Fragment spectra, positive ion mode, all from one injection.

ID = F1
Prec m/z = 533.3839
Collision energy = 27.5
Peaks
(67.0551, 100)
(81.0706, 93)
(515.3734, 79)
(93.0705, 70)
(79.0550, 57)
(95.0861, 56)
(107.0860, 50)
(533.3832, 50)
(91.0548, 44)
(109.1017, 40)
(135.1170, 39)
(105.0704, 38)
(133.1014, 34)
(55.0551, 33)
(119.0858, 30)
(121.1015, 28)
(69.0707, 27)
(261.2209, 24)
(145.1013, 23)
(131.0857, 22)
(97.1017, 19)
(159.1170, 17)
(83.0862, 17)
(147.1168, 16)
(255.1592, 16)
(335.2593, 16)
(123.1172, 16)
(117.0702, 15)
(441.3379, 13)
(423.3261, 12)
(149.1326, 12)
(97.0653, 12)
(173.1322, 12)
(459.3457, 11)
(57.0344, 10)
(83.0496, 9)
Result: C32H53O6+; most likely C32H52O6 as [M+H]+. No structure assigned. Estimated probability 0.76.
Peak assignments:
- 55.0551 = C4H7+
- 57.0344 = C3H5O+
- 67.0551 = C5H7+
- 69.0707 = C5H9+
- 79.0550 = C6H7+
- 81.0706 = C6H9+
- 83.0496 = C5H7O+
- 83.0862 = C6H11+
- 91.0548 = C7H7+
- 93.0705 = C7H9+
- 95.0861 = C7H11+
- 97.0653 = C6H9O+
- 97.1017 = C7H13+
- 105.0704 = C8H9+
- 107.0860 = C8H11+
- 109.1017 = C8H13+
- 117.0702 = C9H9+
- 119.0858 = C9H11+
- 121.1015 = C9H13+
- 123.1172 = C9H15+
- 131.0857 = C10H11+
- 133.1014 = C10H13+
- 135.1170 = C10H15+
- 145.1013 = C11H13+
- 147.1168 = C11H15+
- 149.1326 = C11H17+
- 159.1170 = C12H15+
- 173.1322 = C13H17+
- 255.1592 = C14H23O4+
- 261.2209 = C18H29O+
- 335.2593 = C21H35O3+
- 423.3261 = C29H43O2+
- 441.3379 = C29H45O3+ (loss of C3H8O3)
- 515.3734 = C32H51O5+ (loss of H2O)
- 533.3832 = precursor

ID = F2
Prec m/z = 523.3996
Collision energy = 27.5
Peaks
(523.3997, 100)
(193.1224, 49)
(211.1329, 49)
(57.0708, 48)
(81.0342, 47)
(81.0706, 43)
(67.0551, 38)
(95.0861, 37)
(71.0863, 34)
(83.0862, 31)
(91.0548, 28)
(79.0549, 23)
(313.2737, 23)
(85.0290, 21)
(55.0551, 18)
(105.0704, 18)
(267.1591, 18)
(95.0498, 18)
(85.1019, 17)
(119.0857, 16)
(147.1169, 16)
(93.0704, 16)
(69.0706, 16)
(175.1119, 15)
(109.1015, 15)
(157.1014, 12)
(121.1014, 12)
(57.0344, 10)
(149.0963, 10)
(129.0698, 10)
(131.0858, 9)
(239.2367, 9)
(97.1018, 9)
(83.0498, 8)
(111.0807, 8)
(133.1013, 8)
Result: Best ion formula, uncertain: C31H55O6+. Estimated probability 0.81.
Peak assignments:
- 55.0551 = C4H7+
- 57.0344 = C3H5O+
- 57.0708 = C4H9+
- 67.0551 = C5H7+
- 69.0706 = C5H9+
- 71.0863 = C5H11+
- 79.0549 = C6H7+
- 81.0342 = C5H5O+
- 81.0706 = C6H9+
- 83.0498 = C5H7O+
- 83.0862 = C6H11+
- 85.0290 = C4H5O2+
- 85.1019 = C6H13+
- 91.0548 = C7H7+
- 93.0704 = C7H9+
- 95.0498 = C6H7O+
- 95.0861 = C7H11+
- 97.1018 = C7H13+
- 105.0704 = C8H9+
- 109.1015 = C8H13+
- 111.0807 = C7H11O+
- 119.0857 = C9H11+
- 121.1014 = C9H13+
- 129.0698 = C10H9+
- 131.0858 = C10H11+
- 133.1013 = C10H13+
- 147.1169 = C11H15+
- 149.0963 = C10H13O+
- 157.1014 = C12H13+
- 175.1119 = C12H15O+
- 193.1224 = C12H17O2+
- 211.1329 = C12H19O3+
- 239.2367 = C16H31O+
- 267.1591 = C15H23O4+
- 313.2737 = C19H37O3+
- 523.3997 = precursor

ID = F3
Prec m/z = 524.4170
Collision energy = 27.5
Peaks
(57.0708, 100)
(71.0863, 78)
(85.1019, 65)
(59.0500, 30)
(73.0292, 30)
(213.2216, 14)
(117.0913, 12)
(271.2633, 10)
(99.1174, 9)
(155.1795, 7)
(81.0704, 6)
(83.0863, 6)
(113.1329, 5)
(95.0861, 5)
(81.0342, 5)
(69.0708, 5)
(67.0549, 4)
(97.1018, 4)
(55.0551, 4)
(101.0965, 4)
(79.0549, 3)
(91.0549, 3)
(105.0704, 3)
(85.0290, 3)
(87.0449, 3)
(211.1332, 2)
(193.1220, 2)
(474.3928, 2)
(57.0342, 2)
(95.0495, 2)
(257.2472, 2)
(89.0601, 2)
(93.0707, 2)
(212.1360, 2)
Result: C27H58NO8+; most likely C27H54O8 as [M+NH4]+. No structure assigned. Estimated probability 0.83.
Peak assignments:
- 57.0708 = C4H9+
- 59.0500 = C3H7O+
- 67.0549 = C5H7+
- 69.0708 = C5H9+
- 71.0863 = C5H11+
- 73.0292 = C3H5O2+
- 81.0342 = C5H5O+
- 81.0704 = C6H9+
- 83.0863 = C6H11+
- 85.1019 = C6H13+
- 95.0861 = C7H11+
- 99.1174 = C7H15+
- 113.1329 = C8H17+
- 117.0913 = C6H13O2+
- 155.1795 = C11H23+
- 213.2216 = C14H29O+
- 271.2633 = C17H35O2+

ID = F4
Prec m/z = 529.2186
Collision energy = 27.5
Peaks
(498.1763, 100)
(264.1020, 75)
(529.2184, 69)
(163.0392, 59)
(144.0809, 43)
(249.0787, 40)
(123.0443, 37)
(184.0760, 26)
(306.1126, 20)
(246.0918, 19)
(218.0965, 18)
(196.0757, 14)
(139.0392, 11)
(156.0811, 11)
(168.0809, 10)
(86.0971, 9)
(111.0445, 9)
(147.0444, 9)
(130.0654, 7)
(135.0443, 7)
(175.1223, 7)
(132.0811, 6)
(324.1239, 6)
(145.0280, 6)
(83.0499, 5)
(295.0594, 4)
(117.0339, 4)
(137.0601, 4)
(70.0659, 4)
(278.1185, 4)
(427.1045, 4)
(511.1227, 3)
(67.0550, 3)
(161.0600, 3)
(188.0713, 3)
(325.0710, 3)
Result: Losses from the precursor: CH5N to 498.1763. Fragments with one fitting formula: 156.0811 C11H10N+, 144.0809 C10H10N+, 139.0392 C7H7O3+, 132.0811 C9H10N+, 130.0654 C9H8N+, 123.0443 C7H7O2+, 111.0445 C6H7O2+. Candidate ion formulas, none certain: C27H33N2O9+ (94% of fragment height). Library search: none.

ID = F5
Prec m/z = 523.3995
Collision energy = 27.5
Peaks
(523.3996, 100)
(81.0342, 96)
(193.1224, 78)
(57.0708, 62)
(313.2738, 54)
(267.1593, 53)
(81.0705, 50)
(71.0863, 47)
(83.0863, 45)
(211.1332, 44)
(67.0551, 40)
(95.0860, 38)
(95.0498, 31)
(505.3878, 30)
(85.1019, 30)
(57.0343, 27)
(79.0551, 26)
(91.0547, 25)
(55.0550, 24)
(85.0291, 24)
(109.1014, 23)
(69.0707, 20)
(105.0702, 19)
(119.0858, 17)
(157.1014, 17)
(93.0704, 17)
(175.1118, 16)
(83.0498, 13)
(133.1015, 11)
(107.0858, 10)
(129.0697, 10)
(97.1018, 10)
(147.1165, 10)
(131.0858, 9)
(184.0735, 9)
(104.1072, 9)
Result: C31H55O6+; most likely C31H54O6 as [M+H]+. No structure assigned. Estimated probability 0.82.
Peak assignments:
- 55.0550 = C4H7+
- 57.0343 = C3H5O+
- 57.0708 = C4H9+
- 67.0551 = C5H7+
- 69.0707 = C5H9+
- 71.0863 = C5H11+
- 79.0551 = C6H7+
- 81.0342 = C5H5O+
- 81.0705 = C6H9+
- 83.0498 = C5H7O+
- 83.0863 = C6H11+
- 85.0291 = C4H5O2+
- 85.1019 = C6H13+
- 91.0547 = C7H7+
- 93.0704 = C7H9+
- 95.0498 = C6H7O+
- 95.0860 = C7H11+
- 97.1018 = C7H13+
- 105.0702 = C8H9+
- 107.0858 = C8H11+
- 109.1014 = C8H13+
- 119.0858 = C9H11+
- 129.0697 = C10H9+
- 131.0858 = C10H11+
- 133.1015 = C10H13+
- 147.1165 = C11H15+
- 157.1014 = C12H13+
- 175.1118 = C12H15O+
- 193.1224 = C12H17O2+
- 211.1332 = C12H19O3+
- 267.1593 = C15H23O4+
- 313.2738 = C19H37O3+
- 523.3996 = precursor

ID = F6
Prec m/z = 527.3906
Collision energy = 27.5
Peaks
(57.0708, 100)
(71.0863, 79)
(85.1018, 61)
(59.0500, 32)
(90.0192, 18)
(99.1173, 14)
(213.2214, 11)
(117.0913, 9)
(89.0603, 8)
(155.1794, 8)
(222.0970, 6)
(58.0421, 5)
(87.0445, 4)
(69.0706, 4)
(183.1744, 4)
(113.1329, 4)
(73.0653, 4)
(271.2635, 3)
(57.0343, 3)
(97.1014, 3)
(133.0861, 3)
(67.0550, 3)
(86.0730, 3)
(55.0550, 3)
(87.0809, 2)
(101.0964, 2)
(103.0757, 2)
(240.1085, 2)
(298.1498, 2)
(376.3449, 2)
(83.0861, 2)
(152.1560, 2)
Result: Fragments with one fitting formula: 155.1794 C11H23+, 117.0913 C6H13O2+, 99.1173 C7H15+, 89.0603 C4H9O2+. Formula: undetermined. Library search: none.

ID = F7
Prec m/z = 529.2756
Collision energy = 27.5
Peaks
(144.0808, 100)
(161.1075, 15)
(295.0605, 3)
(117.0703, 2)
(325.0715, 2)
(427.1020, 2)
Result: Fragments with one fitting formula: 161.1075 C10H13N2+, 144.0808 C10H10N+. Candidate ion formulas, none certain: C25H41N2O10+ (67% of fragment height). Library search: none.

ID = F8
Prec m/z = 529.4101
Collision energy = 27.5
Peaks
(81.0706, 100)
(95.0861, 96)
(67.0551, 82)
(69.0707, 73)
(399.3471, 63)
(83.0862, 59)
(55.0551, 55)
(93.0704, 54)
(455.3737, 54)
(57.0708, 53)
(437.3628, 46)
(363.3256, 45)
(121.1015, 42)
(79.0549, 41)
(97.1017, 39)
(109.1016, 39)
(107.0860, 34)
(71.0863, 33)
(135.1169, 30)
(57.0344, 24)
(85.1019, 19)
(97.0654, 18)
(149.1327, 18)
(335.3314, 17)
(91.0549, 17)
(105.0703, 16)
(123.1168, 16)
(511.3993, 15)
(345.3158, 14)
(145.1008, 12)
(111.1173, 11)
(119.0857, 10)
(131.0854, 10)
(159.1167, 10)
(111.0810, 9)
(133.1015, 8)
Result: Best ion formula, uncertain: C30H57O7+. Estimated probability 0.65.
Peak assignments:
- 55.0551 = C4H7+
- 57.0344 = C3H5O+
- 57.0708 = C4H9+
- 67.0551 = C5H7+
- 69.0707 = C5H9+
- 71.0863 = C5H11+
- 79.0549 = C6H7+
- 81.0706 = C6H9+
- 83.0862 = C6H11+
- 85.1019 = C6H13+
- 91.0549 = C7H7+
- 93.0704 = C7H9+
- 95.0861 = C7H11+
- 97.0654 = C6H9O+
- 97.1017 = C7H13+
- 105.0703 = C8H9+
- 107.0860 = C8H11+
- 109.1016 = C8H13+
- 111.0810 = C7H11O+
- 111.1173 = C8H15+
- 119.0857 = C9H11+
- 121.1015 = C9H13+
- 123.1168 = C9H15+
- 131.0854 = C10H11+
- 133.1015 = C10H13+
- 135.1169 = C10H15+
- 145.1008 = C11H13+
- 149.1327 = C11H17+
- 159.1167 = C12H15+
- 335.3314 = C23H43O+
- 363.3256 = C24H43O2+
- 399.3471 = C24H47O4+
- 437.3628 = C27H49O4+ (loss of C3H8O3)
- 455.3737 = C27H51O5+ (loss of C3H6O2)
- 511.3993 = C30H55O6+ (loss of H2O)

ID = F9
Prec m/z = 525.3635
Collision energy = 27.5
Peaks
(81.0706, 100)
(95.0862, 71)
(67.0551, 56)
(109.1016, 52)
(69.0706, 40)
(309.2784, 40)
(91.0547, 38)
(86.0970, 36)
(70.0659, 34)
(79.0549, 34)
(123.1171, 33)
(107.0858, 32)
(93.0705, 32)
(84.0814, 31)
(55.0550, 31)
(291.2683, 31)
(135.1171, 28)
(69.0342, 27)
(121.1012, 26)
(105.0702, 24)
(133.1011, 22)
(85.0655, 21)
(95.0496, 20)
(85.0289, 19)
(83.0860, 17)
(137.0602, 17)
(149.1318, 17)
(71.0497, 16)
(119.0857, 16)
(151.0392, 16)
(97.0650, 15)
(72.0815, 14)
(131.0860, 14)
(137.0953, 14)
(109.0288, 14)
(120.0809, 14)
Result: Fragments with one fitting formula: 137.0602 C8H9O2+, 135.1171 C10H15+, 133.1011 C10H13+, 131.0860 C10H11+, 123.1171 C9H15+, 121.1012 C9H13+, 120.0809 C8H10N+, 119.0857 C9H11+, 109.1016 C8H13+, 109.0288 C6H5O2+, 107.0858 C8H11+, 105.0702 C8H9+, 97.0650 C6H9O+, 95.0496 C6H7O+, 93.0705 C7H9+, 91.0547 C7H7+, 86.0970 C5H12N+, 85.0289 C4H5O2+, 83.0860 C6H11+, 71.0497 C4H7O+. Often a marker: 91.0547 (benzyl or tropylium), 86.0970 (leucine or isoleucine immonium); isomers are possible. Formula: undetermined. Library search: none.

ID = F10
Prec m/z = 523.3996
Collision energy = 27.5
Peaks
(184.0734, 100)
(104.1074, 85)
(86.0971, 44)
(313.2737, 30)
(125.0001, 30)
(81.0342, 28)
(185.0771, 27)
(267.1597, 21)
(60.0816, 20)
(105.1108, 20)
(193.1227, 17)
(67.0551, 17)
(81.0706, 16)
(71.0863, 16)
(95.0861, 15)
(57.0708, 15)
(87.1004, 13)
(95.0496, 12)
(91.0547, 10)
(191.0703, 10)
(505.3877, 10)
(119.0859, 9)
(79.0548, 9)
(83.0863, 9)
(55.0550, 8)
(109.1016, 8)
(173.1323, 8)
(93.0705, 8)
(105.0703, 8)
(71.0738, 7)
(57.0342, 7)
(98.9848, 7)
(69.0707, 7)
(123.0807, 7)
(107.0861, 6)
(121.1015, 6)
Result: Fragments with one fitting formula: 173.1323 C13H17+, 123.0807 C8H11O+, 121.1015 C9H13+, 119.0859 C9H11+, 109.1016 C8H13+, 107.0861 C8H11+, 105.0703 C8H9+, 104.1074 C5H14NO+, 95.0861 C7H11+, 95.0496 C6H7O+, 93.0705 C7H9+, 91.0547 C7H7+, 79.0548 C6H7+. Often a marker: 104.1074 (choline); isomers are possible. Formula: undetermined. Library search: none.

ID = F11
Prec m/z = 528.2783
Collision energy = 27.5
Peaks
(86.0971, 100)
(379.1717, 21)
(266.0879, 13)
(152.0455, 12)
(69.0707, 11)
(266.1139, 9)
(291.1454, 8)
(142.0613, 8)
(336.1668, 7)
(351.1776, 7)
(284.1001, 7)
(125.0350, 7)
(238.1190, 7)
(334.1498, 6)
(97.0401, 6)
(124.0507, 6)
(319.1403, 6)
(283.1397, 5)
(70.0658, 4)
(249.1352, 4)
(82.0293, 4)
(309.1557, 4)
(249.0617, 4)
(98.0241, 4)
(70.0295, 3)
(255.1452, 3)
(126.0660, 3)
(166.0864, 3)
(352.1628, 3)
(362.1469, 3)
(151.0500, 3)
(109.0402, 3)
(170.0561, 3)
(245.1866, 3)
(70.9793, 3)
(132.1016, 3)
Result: Fragments with one fitting formula: 152.0455 C6H6N3O2+, 142.0613 C5H8N3O2+, 125.0350 C5H5N2O2+, 124.0507 C5H6N3O+, 97.0401 C4H5N2O+. Formula: undetermined. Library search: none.

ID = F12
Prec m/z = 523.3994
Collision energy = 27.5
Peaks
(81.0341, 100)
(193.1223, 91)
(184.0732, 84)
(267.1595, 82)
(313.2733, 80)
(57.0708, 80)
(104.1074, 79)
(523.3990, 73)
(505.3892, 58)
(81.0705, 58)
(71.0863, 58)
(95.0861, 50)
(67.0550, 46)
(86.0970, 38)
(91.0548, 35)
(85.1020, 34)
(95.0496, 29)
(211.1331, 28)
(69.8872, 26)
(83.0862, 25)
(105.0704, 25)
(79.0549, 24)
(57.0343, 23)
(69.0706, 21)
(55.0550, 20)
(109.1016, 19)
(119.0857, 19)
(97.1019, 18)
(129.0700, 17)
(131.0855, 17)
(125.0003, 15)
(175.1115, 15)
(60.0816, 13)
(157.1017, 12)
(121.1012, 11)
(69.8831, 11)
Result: Losses from the precursor: H2O to 505.3892. Fragments with one fitting formula: 157.1017 C12H13+, 131.0855 C10H11+, 129.0700 C10H9+, 121.1012 C9H13+, 119.0857 C9H11+, 109.1016 C8H13+, 105.0704 C8H9+, 104.1074 C5H14NO+, 95.0861 C7H11+, 95.0496 C6H7O+, 91.0548 C7H7+, 86.0970 C5H12N+. Often a marker: 104.1074 (choline), 91.0548 (benzyl or tropylium); isomers are possible. Formula: undetermined. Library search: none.

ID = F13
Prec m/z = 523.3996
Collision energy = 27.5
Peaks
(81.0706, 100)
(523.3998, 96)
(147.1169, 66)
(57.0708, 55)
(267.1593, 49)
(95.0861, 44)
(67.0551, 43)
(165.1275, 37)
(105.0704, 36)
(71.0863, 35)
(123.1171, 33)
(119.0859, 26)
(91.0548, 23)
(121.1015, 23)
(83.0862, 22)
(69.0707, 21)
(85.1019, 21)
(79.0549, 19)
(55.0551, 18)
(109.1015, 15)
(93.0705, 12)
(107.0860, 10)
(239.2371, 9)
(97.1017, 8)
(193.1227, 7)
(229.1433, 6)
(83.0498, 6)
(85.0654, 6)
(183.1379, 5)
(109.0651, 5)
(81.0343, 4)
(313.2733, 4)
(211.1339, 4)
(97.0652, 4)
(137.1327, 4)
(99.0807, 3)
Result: Fragments with one fitting formula: 165.1275 C11H17O+, 147.1169 C11H15+, 123.1171 C9H15+, 121.1015 C9H13+, 119.0859 C9H11+, 109.1015 C8H13+, 107.0860 C8H11+, 105.0704 C8H9+, 97.1017 C7H13+, 95.0861 C7H11+, 91.0548 C7H7+. Often a marker: 91.0548 (benzyl or tropylium); isomers are possible. Formula: undetermined. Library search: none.

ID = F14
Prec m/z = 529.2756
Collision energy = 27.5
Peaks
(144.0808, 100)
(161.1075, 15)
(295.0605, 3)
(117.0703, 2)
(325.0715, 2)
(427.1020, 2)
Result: Fragments with one fitting formula: 161.1075 C10H13N2+, 144.0808 C10H10N+. Candidate ion formulas, none certain: C25H41N2O10+ (67% of fragment height). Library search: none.

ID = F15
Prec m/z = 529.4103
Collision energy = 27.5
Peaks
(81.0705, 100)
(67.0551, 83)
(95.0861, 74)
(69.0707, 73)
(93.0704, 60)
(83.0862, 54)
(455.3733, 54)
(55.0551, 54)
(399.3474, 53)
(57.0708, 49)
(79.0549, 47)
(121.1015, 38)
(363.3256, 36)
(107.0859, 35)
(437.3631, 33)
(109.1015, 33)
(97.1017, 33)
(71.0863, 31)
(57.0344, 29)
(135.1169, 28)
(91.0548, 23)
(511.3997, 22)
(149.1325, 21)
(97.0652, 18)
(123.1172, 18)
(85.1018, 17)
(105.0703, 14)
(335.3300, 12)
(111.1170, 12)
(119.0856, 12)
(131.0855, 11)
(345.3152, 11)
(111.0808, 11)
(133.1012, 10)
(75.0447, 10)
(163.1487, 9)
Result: Best ion formula, uncertain: C30H57O7+. Estimated probability 0.65.
Peak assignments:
- 55.0551 = C4H7+
- 57.0344 = C3H5O+
- 57.0708 = C4H9+
- 67.0551 = C5H7+
- 69.0707 = C5H9+
- 71.0863 = C5H11+
- 75.0447 = C3H7O2+
- 79.0549 = C6H7+
- 81.0705 = C6H9+
- 83.0862 = C6H11+
- 85.1018 = C6H13+
- 91.0548 = C7H7+
- 93.0704 = C7H9+
- 95.0861 = C7H11+
- 97.0652 = C6H9O+
- 97.1017 = C7H13+
- 105.0703 = C8H9+
- 107.0859 = C8H11+
- 109.1015 = C8H13+
- 111.0808 = C7H11O+
- 111.1170 = C8H15+
- 119.0856 = C9H11+
- 121.1015 = C9H13+
- 123.1172 = C9H15+
- 131.0855 = C10H11+
- 133.1012 = C10H13+
- 135.1169 = C10H15+
- 149.1325 = C11H17+
- 163.1487 = C12H19+
- 363.3256 = C24H43O2+
- 399.3474 = C24H47O4+
- 437.3631 = C27H49O4+ (loss of C3H8O3)
- 455.3733 = C27H51O5+ (loss of C3H6O2)
- 511.3997 = C30H55O6+ (loss of H2O)

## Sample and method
Source given for the study: Tamarindus indica
MS platform: Q Exactive
Dataset: Reference metabolome of Tamarindus indica, several tissues, redundant spectra removed
